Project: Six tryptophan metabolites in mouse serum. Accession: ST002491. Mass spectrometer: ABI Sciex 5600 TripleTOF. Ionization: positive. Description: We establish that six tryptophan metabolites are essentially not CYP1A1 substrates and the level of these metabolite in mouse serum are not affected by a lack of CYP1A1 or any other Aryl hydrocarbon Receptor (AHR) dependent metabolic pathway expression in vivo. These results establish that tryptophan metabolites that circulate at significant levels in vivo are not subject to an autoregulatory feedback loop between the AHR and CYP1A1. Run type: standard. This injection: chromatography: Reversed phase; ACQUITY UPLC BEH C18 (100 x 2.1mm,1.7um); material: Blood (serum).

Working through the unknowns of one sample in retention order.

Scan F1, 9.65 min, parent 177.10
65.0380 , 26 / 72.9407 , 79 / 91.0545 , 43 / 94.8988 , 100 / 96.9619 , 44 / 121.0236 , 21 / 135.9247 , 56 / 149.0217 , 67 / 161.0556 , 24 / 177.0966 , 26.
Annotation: Likely inorganic or metal-containing ion. A better scan would help confirm this. (p = 0.78)

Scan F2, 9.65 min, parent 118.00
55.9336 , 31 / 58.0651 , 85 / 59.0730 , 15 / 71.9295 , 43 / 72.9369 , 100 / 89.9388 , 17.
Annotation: Likely inorganic or metal-containing ion. (p = 0.80)

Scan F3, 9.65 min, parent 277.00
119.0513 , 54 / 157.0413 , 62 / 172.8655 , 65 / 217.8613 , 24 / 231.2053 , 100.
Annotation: Likely inorganic or metal-containing ion. A better scan would help confirm this. (p = 0.78)

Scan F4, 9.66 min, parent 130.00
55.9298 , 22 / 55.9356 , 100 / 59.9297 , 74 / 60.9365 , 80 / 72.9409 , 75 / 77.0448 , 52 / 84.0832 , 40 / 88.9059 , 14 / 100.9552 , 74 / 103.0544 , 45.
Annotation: Likely inorganic or metal-containing ion. A better scan would help confirm this. (p = 0.78)

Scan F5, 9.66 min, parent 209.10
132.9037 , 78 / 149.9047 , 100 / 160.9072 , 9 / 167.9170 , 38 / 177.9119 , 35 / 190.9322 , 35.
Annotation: Likely inorganic or metal-containing ion. (p = 0.80)

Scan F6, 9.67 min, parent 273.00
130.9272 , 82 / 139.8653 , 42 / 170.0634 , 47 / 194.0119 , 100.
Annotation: Likely inorganic or metal-containing ion. A better scan would help confirm this. (p = 0.78)

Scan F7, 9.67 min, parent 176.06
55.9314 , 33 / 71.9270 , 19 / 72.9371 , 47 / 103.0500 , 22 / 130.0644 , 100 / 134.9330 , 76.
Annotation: Likely inorganic or metal-containing ion. A better scan would help confirm this. (p = 0.78)

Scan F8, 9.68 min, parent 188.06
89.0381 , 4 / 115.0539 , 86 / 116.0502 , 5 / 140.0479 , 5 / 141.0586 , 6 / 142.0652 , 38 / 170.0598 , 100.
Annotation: Likely inorganic or metal-containing ion. A better scan would help confirm this. (p = 0.78)

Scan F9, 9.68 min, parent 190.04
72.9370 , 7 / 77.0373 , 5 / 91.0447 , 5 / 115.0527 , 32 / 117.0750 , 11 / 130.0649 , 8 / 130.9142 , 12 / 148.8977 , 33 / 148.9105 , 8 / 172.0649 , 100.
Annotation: Likely inorganic or metal-containing ion. A better scan would help confirm this. (p = 0.78)

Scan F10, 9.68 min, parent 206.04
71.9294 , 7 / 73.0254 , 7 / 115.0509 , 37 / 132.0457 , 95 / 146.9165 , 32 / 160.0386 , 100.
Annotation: Likely inorganic or metal-containing ion. A better scan would help confirm this. (p = 0.78) The spectrum may be mixed.

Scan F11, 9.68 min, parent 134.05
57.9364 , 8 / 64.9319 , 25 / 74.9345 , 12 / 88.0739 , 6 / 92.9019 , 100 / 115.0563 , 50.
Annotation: Likely inorganic or metal-containing ion. A better scan would help confirm this. (p = 0.78)

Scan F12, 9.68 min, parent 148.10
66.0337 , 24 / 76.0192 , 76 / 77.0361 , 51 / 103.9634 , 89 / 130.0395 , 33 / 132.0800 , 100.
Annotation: Likely inorganic or metal-containing ion. A better scan would help confirm this. (p = 0.78)

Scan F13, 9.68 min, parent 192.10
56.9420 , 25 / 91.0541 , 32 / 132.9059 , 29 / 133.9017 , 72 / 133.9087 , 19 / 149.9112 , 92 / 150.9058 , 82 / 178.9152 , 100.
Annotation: Likely inorganic or metal-containing ion. (p = 0.80)

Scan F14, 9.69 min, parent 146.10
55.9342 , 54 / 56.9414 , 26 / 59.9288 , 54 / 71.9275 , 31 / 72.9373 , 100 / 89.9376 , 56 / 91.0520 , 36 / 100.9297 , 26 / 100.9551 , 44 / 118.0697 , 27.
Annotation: Likely inorganic or metal-containing ion. (p = 0.80)

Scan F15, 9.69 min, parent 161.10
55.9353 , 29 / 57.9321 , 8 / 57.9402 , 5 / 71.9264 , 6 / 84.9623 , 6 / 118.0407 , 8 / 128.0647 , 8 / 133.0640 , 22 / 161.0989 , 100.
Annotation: Likely inorganic or metal-containing ion. A better scan would help confirm this. (p = 0.78)

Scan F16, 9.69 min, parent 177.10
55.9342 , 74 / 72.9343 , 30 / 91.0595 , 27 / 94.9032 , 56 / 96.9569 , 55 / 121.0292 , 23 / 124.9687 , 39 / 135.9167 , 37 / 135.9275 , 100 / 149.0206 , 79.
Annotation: Likely inorganic or metal-containing ion. A better scan would help confirm this. (p = 0.78)

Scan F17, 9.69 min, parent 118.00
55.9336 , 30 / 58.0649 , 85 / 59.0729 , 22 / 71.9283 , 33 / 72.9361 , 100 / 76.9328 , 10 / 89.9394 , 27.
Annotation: Likely inorganic or metal-containing ion. (p = 0.80)

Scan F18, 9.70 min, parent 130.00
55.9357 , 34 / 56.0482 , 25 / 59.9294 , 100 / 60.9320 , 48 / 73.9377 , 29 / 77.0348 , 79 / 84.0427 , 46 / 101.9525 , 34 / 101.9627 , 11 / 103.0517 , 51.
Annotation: Likely inorganic or metal-containing ion. A better scan would help confirm this. (p = 0.78)

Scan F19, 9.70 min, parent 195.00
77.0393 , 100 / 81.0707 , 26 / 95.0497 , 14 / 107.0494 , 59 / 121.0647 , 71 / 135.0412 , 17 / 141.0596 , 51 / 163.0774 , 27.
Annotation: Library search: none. Formula: undetermined.

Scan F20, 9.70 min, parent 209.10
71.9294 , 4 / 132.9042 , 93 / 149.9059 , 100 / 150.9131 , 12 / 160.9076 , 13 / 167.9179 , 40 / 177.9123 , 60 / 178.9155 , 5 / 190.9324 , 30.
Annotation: Likely inorganic or metal-containing ion. (p = 0.80)

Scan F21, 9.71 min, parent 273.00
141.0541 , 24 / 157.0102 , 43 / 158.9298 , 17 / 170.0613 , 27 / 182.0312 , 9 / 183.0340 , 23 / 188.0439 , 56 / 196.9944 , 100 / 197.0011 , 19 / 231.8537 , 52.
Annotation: Likely inorganic or metal-containing ion. A better scan would help confirm this. (p = 0.78)

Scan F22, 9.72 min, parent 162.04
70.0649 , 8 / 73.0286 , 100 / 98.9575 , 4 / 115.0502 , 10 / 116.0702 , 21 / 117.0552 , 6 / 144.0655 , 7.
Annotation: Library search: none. Formula: undetermined.

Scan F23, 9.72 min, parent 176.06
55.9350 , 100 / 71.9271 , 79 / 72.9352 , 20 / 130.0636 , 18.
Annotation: Likely inorganic or metal-containing ion. A better scan would help confirm this. (p = 0.78) The spectrum may be mixed.

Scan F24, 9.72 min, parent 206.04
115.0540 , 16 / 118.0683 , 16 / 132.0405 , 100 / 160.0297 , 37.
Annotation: Likely inorganic or metal-containing ion. A better scan would help confirm this. (p = 0.78)

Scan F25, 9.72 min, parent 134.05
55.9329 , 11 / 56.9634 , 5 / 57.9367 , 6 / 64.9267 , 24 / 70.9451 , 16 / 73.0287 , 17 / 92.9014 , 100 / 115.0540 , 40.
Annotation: Likely inorganic or metal-containing ion. A better scan would help confirm this. (p = 0.78)

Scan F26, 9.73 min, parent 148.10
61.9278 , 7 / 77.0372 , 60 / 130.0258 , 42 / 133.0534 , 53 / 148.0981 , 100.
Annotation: Likely inorganic or metal-containing ion. A better scan would help confirm this. (p = 0.77)

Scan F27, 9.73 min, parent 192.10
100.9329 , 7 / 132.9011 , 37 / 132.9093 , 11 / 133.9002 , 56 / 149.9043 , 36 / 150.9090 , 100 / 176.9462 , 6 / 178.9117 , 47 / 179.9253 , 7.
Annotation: Likely inorganic or metal-containing ion. (p = 0.80)

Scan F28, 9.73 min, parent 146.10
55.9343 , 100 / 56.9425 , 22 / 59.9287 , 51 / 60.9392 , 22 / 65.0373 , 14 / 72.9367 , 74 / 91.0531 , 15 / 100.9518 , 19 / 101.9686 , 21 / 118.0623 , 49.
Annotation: Likely inorganic or metal-containing ion. A better scan would help confirm this. (p = 0.78) The spectrum may be mixed.

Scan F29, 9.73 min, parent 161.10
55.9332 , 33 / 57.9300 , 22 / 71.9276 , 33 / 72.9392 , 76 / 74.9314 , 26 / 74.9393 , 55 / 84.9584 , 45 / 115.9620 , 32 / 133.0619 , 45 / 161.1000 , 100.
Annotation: Likely inorganic or metal-containing ion. A better scan would help confirm this. (p = 0.78)

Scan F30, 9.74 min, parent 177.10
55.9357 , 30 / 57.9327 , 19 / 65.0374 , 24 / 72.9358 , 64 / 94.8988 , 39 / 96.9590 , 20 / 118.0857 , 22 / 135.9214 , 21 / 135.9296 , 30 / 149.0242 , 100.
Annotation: Likely inorganic or metal-containing ion. A better scan would help confirm this. (p = 0.78)
